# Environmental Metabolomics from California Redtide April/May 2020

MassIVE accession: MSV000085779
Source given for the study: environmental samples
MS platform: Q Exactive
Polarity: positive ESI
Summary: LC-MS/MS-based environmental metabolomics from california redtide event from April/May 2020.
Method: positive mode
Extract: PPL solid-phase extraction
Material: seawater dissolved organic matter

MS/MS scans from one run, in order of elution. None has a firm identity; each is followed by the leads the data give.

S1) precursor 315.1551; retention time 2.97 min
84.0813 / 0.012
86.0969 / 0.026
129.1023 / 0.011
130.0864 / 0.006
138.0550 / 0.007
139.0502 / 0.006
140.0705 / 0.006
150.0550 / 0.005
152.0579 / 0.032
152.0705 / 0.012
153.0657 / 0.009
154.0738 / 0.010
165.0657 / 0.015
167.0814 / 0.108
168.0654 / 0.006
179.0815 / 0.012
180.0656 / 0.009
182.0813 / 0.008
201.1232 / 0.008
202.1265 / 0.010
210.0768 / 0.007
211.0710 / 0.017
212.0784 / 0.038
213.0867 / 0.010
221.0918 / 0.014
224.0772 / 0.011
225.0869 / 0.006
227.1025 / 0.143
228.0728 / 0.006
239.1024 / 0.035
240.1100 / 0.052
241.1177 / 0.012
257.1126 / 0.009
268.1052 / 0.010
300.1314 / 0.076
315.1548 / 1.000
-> Best ion formula, uncertain: C14H23N2O6+. Estimated probability 0.58.
Fragment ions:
84.0813 C5H10N+
86.0969 C5H12N+
129.1023 C6H13N2O+
130.0864 C6H12NO2+
138.0550 C7H8NO2+
139.0502 C6H7N2O2+
140.0705 C7H10NO2+
152.0579 C7H8N2O2+•
152.0705 C8H10NO2+
153.0657 C7H9N2O2+
165.0657 C8H9N2O2+
167.0814 C8H11N2O2+
168.0654 C8H10NO3+
179.0815 C9H11N2O2+
180.0656 C9H10NO3+
182.0813 C9H12NO3+
201.1232 C9H17N2O3+
210.0768 C10H12NO4+
211.0710 C9H11N2O4+
213.0867 C9H13N2O4+
221.0918 C11H13N2O3+ (C3H10O3 lost)
227.1025 C10H15N2O4+ (C4H8O2 lost)
239.1024 C11H15N2O4+ (C3H8O2 lost)
240.1100 C11H16N2O4+•
241.1177 C11H17N2O4+ (C3H6O2 lost)
257.1126 C11H17N2O5+ (C3H6O lost)
300.1314 C13H20N2O6+•
315.1548 C14H23N2O6+ (precursor)

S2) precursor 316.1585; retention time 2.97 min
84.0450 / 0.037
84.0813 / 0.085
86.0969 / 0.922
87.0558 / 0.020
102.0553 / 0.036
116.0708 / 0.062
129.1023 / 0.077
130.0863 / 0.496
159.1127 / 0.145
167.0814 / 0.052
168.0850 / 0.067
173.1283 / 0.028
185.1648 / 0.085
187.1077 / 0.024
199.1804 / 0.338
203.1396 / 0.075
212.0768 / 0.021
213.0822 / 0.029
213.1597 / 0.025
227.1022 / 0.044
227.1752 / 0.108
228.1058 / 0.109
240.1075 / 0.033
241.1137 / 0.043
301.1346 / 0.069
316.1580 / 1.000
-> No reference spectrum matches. Formula: undetermined. By mass alone: 159.1127 C7H15N2O2+, 130.0863 C6H12NO2+, 129.1023 C6H13N2O+, 116.0708 C5H10NO2+, 86.0969 C5H12N+, 84.0813 C5H10N+. Commonly read as 86.0969 (leucine or isoleucine immonium), though other structures fit.

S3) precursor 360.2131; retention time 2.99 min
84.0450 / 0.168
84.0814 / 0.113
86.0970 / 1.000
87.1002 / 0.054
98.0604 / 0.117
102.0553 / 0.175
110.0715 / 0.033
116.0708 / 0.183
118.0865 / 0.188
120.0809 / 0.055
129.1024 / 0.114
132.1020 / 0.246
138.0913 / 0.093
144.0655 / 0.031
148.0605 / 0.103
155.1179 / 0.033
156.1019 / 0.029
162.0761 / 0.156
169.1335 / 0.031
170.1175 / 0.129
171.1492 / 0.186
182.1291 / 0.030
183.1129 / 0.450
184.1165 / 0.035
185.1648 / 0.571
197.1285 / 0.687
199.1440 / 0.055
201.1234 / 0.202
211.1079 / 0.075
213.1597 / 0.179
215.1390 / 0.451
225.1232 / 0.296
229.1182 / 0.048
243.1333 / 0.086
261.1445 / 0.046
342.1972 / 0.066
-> C16H30N3O6+; most likely C16H29N3O6 as [M+H]+. No structure assigned. Estimated probability 0.83.
Fragment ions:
84.0450 C4H6NO+
84.0814 C5H10N+
86.0970 C5H12N+
98.0604 C5H8NO+
102.0553 C4H8NO2+
116.0708 C5H10NO2+
118.0865 C5H12NO2+
120.0809 C8H10N+
129.1024 C6H13N2O+
132.1020 C6H14NO2+
138.0913 C8H12NO+
148.0605 C5H10NO4+
162.0761 C6H12NO4+
170.1175 C9H16NO2+
171.1492 C9H19N2O+
183.1129 C9H15N2O2+
185.1648 C10H21N2O+
197.1285 C10H17N2O2+
199.1440 C10H19N2O2+
201.1234 C9H17N2O3+
211.1079 C10H15N2O3+
213.1597 C11H21N2O2+
215.1390 C10H19N2O3+
225.1232 C11H17N2O3+
229.1182 C10H17N2O4+
243.1333 C11H19N2O4+
261.1445 C11H21N2O5+ (C5H9NO lost)
Possible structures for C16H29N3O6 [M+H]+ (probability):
Leu-Glu-Val, CC(C)CC(N)C(=O)NC(CCC(=O)O)C(=O)NC(C(=O)O)C(C)C 14%
Ile-Glu-Val, CCC(C)C(N)C(=O)NC(CCC(=O)O)C(=O)NC(C(=O)O)C(C)C 10%
Glu-Leu-Val, CC(C)CC(NC(=O)C(N)CCC(=O)O)C(=O)NC(C(=O)O)C(C)C 6%
CC(=O)NC(CO)C(=O)NC(CC(C)C)C(=O)NC(C(=O)O)C(C)C 5%
Glu-Ile-Val, CCC(C)C(NC(=O)C(N)CCC(=O)O)C(=O)NC(C(=O)O)C(C)C 5%
none of these 60%

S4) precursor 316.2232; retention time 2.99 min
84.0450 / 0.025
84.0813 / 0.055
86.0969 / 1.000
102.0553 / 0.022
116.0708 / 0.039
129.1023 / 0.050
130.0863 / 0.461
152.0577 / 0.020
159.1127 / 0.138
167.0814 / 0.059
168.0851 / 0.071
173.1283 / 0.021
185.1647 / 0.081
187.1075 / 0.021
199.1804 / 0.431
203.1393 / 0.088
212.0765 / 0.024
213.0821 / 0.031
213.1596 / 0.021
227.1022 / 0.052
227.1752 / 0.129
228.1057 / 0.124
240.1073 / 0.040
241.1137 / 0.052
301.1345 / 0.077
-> Best ion formula, uncertain: C15H30N3O4+. Estimated probability 0.62.
Fragment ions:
84.0813 C5H10N+
86.0969 C5H12N+
129.1023 C6H13N2O+
130.0863 C6H12NO2+
159.1127 C7H15N2O2+
167.0814 C8H11N2O2+
185.1647 C10H21N2O+
199.1804 C11H23N2O+
203.1393 C9H19N2O3+
227.1752 C12H23N2O2+ (C3H7NO2 lost)
Possible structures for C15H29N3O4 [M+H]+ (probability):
Leu-Leu-Ala, CC(C)CC(N)C(=O)NC(CC(C)C)C(=O)NC(C)C(=O)O 14%
Ile-Ala-Ile, CCC(C)C(N)C(=O)NC(C)C(=O)NC(C(=O)O)C(C)CC 10%
Ile-Leu-Ala, CCC(C)C(N)C(=O)NC(CC(C)C)C(=O)NC(C)C(=O)O 7%
Ile-Ile-Ala, CCC(C)C(N)C(=O)NC(C(=O)NC(C)C(=O)O)C(C)CC 7%
none of these 62%

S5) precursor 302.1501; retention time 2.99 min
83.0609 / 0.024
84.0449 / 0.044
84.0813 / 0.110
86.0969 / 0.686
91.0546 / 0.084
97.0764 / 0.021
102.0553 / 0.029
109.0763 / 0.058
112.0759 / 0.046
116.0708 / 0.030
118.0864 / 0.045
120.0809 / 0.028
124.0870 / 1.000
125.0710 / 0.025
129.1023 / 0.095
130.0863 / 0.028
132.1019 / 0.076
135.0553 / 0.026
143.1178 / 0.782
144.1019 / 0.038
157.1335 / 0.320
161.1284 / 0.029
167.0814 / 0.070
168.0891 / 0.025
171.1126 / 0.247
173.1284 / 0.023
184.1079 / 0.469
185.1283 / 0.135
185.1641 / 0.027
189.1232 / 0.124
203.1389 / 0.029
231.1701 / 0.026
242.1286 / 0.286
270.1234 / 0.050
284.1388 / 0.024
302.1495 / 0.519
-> Best ion formula, uncertain: C16H20N3O3+. The call may need more than this one scan. Estimated probability 0.71.
Fragment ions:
84.0449 C4H6NO+
84.0813 C5H10N+
86.0969 C5H12N+
91.0546 C7H7+
109.0763 C6H9N2+
112.0759 C6H10NO+
118.0864 C5H12NO2+
124.0870 C6H10N3+
129.1023 C6H13N2O+
132.1019 C6H14NO2+
143.1178 C7H15N2O+
167.0814 C8H11N2O2+
171.1126 C8H15N2O2+
184.1079 C8H14N3O2+
242.1286 C14H16N3O+ (C2H4O2 lost)
270.1234 C15H16N3O2+ (CH4O lost)
302.1495 C16H20N3O3+ (precursor)
Possible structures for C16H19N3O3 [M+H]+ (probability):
prolyltryptophan, O=C(O)C(Cc1c[nH]c2ccccc12)NC(=O)C1CCCN1 45%
none of these 55%

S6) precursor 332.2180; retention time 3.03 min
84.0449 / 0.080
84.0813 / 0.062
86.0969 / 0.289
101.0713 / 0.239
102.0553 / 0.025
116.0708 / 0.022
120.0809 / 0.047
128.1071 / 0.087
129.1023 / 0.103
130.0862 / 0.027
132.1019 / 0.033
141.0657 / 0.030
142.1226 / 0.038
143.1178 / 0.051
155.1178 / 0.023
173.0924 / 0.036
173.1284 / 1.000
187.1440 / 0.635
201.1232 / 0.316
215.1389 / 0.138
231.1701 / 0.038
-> C15H30N3O5+; most likely C15H29N3O5 as [M+H]+. No structure assigned. Estimated probability 0.96.
Fragment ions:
84.0449 C4H6NO+
84.0813 C5H10N+
86.0969 C5H12N+
101.0713 C4H9N2O+
120.0809 C8H10N+
128.1071 C7H14NO+
129.1023 C6H13N2O+
143.1178 C7H15N2O+
173.1284 C8H17N2O2+
187.1440 C9H19N2O2+
201.1232 C9H17N2O3+
215.1389 C10H19N2O3+
Possible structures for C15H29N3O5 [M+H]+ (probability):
Thr-Val-Leu, CC(C)CC(NC(=O)C(NC(=O)C(N)C(C)O)C(C)C)C(=O)O 20%
Thr-Val-Ile, CCC(C)C(NC(=O)C(NC(=O)C(N)C(C)O)C(C)C)C(=O)O 14%
none of these 66%

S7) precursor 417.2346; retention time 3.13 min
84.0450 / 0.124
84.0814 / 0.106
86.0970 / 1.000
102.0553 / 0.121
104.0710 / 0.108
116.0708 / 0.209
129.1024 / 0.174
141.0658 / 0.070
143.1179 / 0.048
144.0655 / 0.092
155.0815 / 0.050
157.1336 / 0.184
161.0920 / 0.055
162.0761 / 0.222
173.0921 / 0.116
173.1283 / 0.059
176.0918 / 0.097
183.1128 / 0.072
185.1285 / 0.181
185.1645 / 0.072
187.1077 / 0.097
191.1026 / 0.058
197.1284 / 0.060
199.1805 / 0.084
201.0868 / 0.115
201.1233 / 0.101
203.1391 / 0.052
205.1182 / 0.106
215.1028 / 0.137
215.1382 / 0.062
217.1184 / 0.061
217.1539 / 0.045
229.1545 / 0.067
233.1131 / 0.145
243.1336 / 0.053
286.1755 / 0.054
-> C18H33N4O7+; most likely C18H32N4O7 as [M+H]+. No structure assigned. Estimated probability 0.76.
Fragment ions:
84.0450 C4H6NO+
84.0814 C5H10N+
86.0970 C5H12N+
102.0553 C4H8NO2+
104.0710 C4H10NO2+
116.0708 C5H10NO2+
129.1024 C6H13N2O+
141.0658 C6H9N2O2+
143.1179 C7H15N2O+
144.0655 C6H10NO3+
155.0815 C7H11N2O2+
157.1336 C8H17N2O+
161.0920 C6H13N2O3+
162.0761 C6H12NO4+
173.0921 C7H13N2O3+
173.1283 C8H17N2O2+
176.0918 C7H14NO4+
183.1128 C9H15N2O2+
185.1285 C9H17N2O2+
185.1645 C10H21N2O+
187.1077 C8H15N2O3+
191.1026 C7H15N2O4+
197.1284 C10H17N2O2+
199.1805 C11H23N2O+
201.0868 C8H13N2O4+
201.1233 C9H17N2O3+
203.1391 C9H19N2O3+
205.1182 C8H17N2O4+
215.1028 C9H15N2O4+
217.1184 C9H17N2O4+
229.1545 C11H21N2O3+
233.1131 C9H17N2O5+
243.1336 C11H19N2O4+

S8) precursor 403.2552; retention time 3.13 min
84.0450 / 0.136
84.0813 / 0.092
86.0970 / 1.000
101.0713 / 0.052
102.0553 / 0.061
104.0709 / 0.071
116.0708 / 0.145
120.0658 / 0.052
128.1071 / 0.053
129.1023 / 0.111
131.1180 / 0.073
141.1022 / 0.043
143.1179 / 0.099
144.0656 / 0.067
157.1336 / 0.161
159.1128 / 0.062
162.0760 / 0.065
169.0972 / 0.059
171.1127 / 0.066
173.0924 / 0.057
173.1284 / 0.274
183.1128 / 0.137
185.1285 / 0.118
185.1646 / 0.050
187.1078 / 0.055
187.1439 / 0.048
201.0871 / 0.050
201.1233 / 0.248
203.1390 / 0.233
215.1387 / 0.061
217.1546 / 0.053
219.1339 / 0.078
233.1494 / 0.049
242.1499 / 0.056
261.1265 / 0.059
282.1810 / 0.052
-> Best ion formula, uncertain: C18H35N4O6+. Estimated probability 0.60.
Fragment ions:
84.0450 C4H6NO+
84.0813 C5H10N+
86.0970 C5H12N+
101.0713 C4H9N2O+
102.0553 C4H8NO2+
104.0709 C4H10NO2+
116.0708 C5H10NO2+
120.0658 C4H10NO3+
128.1071 C7H14NO+
129.1023 C6H13N2O+
131.1180 C6H15N2O+
141.1022 C7H13N2O+
143.1179 C7H15N2O+
144.0656 C6H10NO3+
157.1336 C8H17N2O+
159.1128 C7H15N2O2+
162.0760 C6H12NO4+
169.0972 C8H13N2O2+
171.1127 C8H15N2O2+
173.0924 C7H13N2O3+
173.1284 C8H17N2O2+
183.1128 C9H15N2O2+
185.1285 C9H17N2O2+
185.1646 C10H21N2O+
187.1078 C8H15N2O3+
187.1439 C9H19N2O2+
201.0871 C8H13N2O4+
201.1233 C9H17N2O3+
203.1390 C9H19N2O3+
215.1387 C10H19N2O3+
217.1546 C10H21N2O3+
219.1339 C9H19N2O4+
233.1494 C10H21N2O4+
242.1499 C11H20N3O3+
282.1810 C14H24N3O3+

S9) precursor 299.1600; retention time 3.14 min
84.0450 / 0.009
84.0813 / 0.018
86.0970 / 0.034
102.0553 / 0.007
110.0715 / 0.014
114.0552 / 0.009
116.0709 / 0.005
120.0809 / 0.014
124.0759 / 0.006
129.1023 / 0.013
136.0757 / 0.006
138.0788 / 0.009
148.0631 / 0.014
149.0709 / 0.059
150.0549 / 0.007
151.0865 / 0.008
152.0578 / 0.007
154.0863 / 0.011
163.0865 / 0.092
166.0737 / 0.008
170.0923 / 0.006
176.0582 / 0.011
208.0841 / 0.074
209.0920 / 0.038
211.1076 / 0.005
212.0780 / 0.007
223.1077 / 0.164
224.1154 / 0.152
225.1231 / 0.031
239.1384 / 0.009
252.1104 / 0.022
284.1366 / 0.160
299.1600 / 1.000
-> Best ion formula, uncertain: C14H23N2O5+. Another ion of the same compound would help confirm this. Estimated probability 0.84.
Fragment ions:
84.0450 C4H6NO+
84.0813 C5H10N+
86.0970 C5H12N+
102.0553 C4H8NO2+
114.0552 C5H8NO2+
120.0809 C8H10N+
129.1023 C6H13N2O+
149.0709 C8H9N2O+
150.0549 C8H8NO2+
151.0865 C8H11N2O+
154.0863 C8H12NO2+
163.0865 C9H11N2O+
208.0841 C10H12N2O3+•
209.0920 C10H13N2O3+ (C4H10O2 lost)
223.1077 C11H15N2O3+ (C3H8O2 lost)
224.1154 C11H16N2O3+•
225.1231 C11H17N2O3+ (C3H6O2 lost)
239.1384 C12H19N2O3+ (C2H4O2 lost)
252.1104 C12H16N2O4+•
284.1366 C13H20N2O5+•
299.1600 C14H23N2O5+ (precursor)

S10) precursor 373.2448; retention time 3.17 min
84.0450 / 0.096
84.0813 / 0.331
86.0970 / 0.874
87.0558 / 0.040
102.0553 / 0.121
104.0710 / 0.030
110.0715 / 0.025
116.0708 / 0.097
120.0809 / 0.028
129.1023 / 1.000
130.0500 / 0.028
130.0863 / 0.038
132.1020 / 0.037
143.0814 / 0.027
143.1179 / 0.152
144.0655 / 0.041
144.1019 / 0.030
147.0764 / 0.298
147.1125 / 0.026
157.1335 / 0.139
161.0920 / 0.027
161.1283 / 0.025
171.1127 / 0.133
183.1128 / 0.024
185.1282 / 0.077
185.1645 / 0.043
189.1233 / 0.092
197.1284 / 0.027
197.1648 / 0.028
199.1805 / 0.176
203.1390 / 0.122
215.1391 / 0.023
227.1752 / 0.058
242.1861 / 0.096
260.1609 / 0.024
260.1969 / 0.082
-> C17H33N4O5+; most likely C17H32N4O5 as [M+H]+. No structure assigned. Estimated probability 0.88.
Fragment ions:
84.0450 C4H6NO+
84.0813 C5H10N+
86.0970 C5H12N+
87.0558 C3H7N2O+
102.0553 C4H8NO2+
116.0708 C5H10NO2+
129.1023 C6H13N2O+
143.1179 C7H15N2O+
144.0655 C6H10NO3+
147.0764 C5H11N2O3+
157.1335 C8H17N2O+
171.1127 C8H15N2O2+
185.1282 C9H17N2O2+
185.1645 C10H21N2O+
189.1233 C8H17N2O3+
199.1805 C11H23N2O+
203.1390 C9H19N2O3+
227.1752 C12H23N2O2+
242.1861 C12H24N3O2+
260.1969 C12H26N3O3+

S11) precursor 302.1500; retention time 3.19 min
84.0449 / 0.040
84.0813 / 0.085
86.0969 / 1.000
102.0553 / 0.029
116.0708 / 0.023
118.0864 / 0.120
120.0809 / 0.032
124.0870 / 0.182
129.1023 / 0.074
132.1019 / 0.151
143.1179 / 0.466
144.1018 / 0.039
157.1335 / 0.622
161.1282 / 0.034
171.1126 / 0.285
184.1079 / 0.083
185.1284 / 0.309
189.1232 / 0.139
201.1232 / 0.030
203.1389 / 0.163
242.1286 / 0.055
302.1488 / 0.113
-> Best ion formula, uncertain: C16H20N3O3+. The call may need more than this one scan. Estimated probability 0.67.
Fragment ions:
84.0813 C5H10N+
86.0969 C5H12N+
118.0864 C5H12NO2+
124.0870 C6H10N3+
129.1023 C6H13N2O+
132.1019 C6H14NO2+
143.1179 C7H15N2O+
171.1126 C8H15N2O2+
184.1079 C8H14N3O2+
242.1286 C14H16N3O+ (C2H4O2 lost)
302.1488 C16H20N3O3+ (precursor)
Possible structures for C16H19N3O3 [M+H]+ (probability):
prolyltryptophan, O=C(O)C(Cc1c[nH]c2ccccc12)NC(=O)C1CCCN1 45%
none of these 55%

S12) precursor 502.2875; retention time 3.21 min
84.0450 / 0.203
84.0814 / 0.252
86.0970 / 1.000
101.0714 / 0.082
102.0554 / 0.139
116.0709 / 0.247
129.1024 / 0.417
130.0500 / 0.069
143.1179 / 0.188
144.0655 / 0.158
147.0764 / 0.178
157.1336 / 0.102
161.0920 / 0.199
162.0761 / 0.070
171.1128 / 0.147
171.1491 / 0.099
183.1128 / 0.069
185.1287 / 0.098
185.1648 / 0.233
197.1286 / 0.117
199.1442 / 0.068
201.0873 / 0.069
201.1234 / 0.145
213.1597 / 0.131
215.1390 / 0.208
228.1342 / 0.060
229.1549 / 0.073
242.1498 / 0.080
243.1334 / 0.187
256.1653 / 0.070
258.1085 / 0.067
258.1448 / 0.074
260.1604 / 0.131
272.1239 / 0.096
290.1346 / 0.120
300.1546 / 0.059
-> C22H40N5O8+; most likely C22H39N5O8 as [M+H]+. No structure assigned. This scan alone may not settle the call. Estimated probability 0.79.
Fragment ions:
84.0450 C4H6NO+
84.0814 C5H10N+
86.0970 C5H12N+
101.0714 C4H9N2O+
102.0554 C4H8NO2+
116.0709 C5H10NO2+
129.1024 C6H13N2O+
130.0500 C5H8NO3+
143.1179 C7H15N2O+
144.0655 C6H10NO3+
147.0764 C5H11N2O3+
157.1336 C8H17N2O+
161.0920 C6H13N2O3+
162.0761 C6H12NO4+
171.1128 C8H15N2O2+
171.1491 C9H19N2O+
183.1128 C9H15N2O2+
185.1287 C9H17N2O2+
185.1648 C10H21N2O+
197.1286 C10H17N2O2+
199.1442 C10H19N2O2+
201.0873 C8H13N2O4+
201.1234 C9H17N2O3+
213.1597 C11H21N2O2+
215.1390 C10H19N2O3+
228.1342 C10H18N3O3+
229.1549 C11H21N2O3+
242.1498 C11H20N3O3+
243.1334 C11H19N2O4+
256.1653 C12H22N3O3+
258.1085 C10H16N3O5+
258.1448 C11H20N3O4+
260.1604 C11H22N3O4+
272.1239 C11H18N3O5+
290.1346 C11H20N3O6+

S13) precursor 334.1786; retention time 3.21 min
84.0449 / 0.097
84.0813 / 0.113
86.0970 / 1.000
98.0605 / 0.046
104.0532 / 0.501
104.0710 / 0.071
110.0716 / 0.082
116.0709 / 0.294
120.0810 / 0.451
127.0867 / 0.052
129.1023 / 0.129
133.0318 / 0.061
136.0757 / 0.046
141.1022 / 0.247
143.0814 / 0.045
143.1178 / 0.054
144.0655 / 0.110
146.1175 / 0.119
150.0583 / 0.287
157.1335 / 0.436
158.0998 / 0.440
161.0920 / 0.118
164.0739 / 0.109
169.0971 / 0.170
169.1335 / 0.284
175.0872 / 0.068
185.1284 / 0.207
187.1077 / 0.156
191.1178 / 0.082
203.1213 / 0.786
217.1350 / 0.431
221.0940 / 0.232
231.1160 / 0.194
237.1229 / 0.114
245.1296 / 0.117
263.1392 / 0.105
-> Best ion formula, uncertain: C14H28N3O4S+. This scan alone may not settle the call. Estimated probability 0.77.
Fragment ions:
84.0449 C4H6NO+
84.0813 C5H10N+
86.0970 C5H12N+
98.0605 C5H8NO+
104.0532 C4H10NS+
104.0710 C4H10NO2+
110.0716 C5H8N3+
116.0709 C5H10NO2+
120.0810 C8H10N+
127.0867 C6H11N2O+
129.1023 C6H13N2O+
133.0318 C5H9O2S+
136.0757 C8H10NO+
141.1022 C7H13N2O+
143.0814 C6H11N2O2+
143.1178 C7H15N2O+
144.0655 C6H10NO3+
146.1175 C7H16NO2+
150.0583 C5H12NO2S+
157.1335 C8H17N2O+
158.0998 C8H16NS+
161.0920 C6H13N2O3+
164.0739 C6H14NO2S+
169.0971 C8H13N2O2+
169.1335 C9H17N2O+
175.0872 C10H11N2O+
185.1284 C9H17N2O2+
187.1077 C8H15N2O3+
191.1178 C11H15N2O+
203.1213 C9H19N2OS+
231.1160 C10H19N2O2S+
237.1229 C12H17N2O3+ (C2H11NOS lost)
Possible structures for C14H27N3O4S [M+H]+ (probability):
Leu-Ala-Met, CSCCC(NC(=O)C(C)NC(=O)C(N)CC(C)C)C(=O)O 13%
Ala-Ile-Met, CCC(C)C(NC(=O)C(C)N)C(=O)NC(CCSC)C(=O)O 7%
Ile-Met-Ala, CCC(C)C(N)C(=O)NC(CCSC)C(=O)NC(C)C(=O)O 6%
Ile-Ala-Met, CCC(C)C(N)C(=O)NC(C)C(=O)NC(CCSC)C(=O)O 5%
Leu-Met-Ala, CSCCC(NC(=O)C(N)CC(C)C)C(=O)NC(C)C(=O)O 5%
none of these 64%

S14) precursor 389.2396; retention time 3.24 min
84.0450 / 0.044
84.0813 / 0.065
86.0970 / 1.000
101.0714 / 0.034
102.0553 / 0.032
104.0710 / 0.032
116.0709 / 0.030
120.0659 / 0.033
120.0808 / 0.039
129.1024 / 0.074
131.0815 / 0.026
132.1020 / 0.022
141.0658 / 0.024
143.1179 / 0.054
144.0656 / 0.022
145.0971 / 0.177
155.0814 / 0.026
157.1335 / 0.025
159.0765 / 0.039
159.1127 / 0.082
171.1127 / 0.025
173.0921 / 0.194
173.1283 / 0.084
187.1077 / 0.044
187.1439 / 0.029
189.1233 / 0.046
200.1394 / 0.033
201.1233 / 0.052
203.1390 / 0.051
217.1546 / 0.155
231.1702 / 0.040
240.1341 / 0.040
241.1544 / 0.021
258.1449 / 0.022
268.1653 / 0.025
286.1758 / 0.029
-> C17H33N4O6+; most likely C17H32N4O6 as [M+H]+. No structure assigned. Estimated probability 0.79.
Fragment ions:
84.0450 C4H6NO+
84.0813 C5H10N+
86.0970 C5H12N+
129.1024 C6H13N2O+
143.1179 C7H15N2O+
145.0971 C6H13N2O2+
159.1127 C7H15N2O2+
173.0921 C7H13N2O3+
173.1283 C8H17N2O2+
187.1077 C8H15N2O3+
189.1233 C8H17N2O3+
201.1233 C9H17N2O3+
203.1390 C9H19N2O3+
217.1546 C10H21N2O3+

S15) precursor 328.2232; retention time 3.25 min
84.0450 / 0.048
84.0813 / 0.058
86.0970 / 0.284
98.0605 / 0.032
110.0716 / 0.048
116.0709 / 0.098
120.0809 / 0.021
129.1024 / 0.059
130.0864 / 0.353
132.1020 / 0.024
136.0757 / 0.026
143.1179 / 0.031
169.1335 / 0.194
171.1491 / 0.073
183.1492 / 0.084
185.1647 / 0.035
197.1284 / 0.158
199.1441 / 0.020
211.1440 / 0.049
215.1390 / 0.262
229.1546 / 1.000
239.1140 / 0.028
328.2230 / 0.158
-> [M+H]+ of C16H29N3O4; a weak lead is Ile-Pro-Val, CCC(C)C(N)C(=O)N1CCCC1C(=O)NC(C(=O)O)C(C)C or something close to it. Estimated probability 0.51.
Fragment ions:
84.0450 C4H6NO+
84.0813 C5H10N+
86.0970 C5H12N+
110.0716 C5H8N3+
116.0709 C5H10NO2+
129.1024 C6H13N2O+
130.0864 C6H12NO2+
169.1335 C9H17N2O+
171.1491 C9H19N2O+
183.1492 C10H19N2O+
197.1284 C10H17N2O2+
211.1440 C11H19N2O2+
215.1390 C10H19N2O3+
229.1546 C11H21N2O3+ (C5H9NO lost)
328.2230 C16H30N3O4+ (precursor)
Possible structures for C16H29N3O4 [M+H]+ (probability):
CCC(C)C(NC(=O)C1CCCN1C(=O)C(N)C(C)C)C(=O)O 24%
Diprotin B, CC(C)CC(NC(=O)C1CCCN1C(=O)C(N)C(C)C)C(=O)O 17%
Ile-Pro-Val, CCC(C)C(N)C(=O)N1CCCC1C(=O)NC(C(=O)O)C(C)C 7%
none of these 52%

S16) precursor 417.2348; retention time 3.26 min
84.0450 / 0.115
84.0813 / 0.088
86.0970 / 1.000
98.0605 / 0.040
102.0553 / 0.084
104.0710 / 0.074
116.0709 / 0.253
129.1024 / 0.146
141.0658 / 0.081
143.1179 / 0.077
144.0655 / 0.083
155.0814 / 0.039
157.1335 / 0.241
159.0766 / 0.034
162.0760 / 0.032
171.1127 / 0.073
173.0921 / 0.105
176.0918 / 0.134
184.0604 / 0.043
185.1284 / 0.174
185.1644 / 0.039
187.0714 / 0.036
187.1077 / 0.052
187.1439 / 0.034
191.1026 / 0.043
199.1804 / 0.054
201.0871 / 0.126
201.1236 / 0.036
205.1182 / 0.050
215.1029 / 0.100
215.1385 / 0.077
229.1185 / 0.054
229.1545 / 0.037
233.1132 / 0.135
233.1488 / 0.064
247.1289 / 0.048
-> C18H33N4O7+; most likely C18H32N4O7 as [M+H]+. No structure assigned. Estimated probability 0.77.
Fragment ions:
84.0450 C4H6NO+
84.0813 C5H10N+
86.0970 C5H12N+
98.0605 C5H8NO+
102.0553 C4H8NO2+
104.0710 C4H10NO2+
116.0709 C5H10NO2+
129.1024 C6H13N2O+
141.0658 C6H9N2O2+
143.1179 C7H15N2O+
144.0655 C6H10NO3+
157.1335 C8H17N2O+
171.1127 C8H15N2O2+
173.0921 C7H13N2O3+
176.0918 C7H14NO4+
184.0604 C8H10NO4+
185.1284 C9H17N2O2+
187.1077 C8H15N2O3+
191.1026 C7H15N2O4+
199.1804 C11H23N2O+
201.0871 C8H13N2O4+
205.1182 C8H17N2O4+
215.1029 C9H15N2O4+
215.1385 C10H19N2O3+
229.1185 C10H17N2O4+
233.1132 C9H17N2O5+
247.1289 C10H19N2O5+
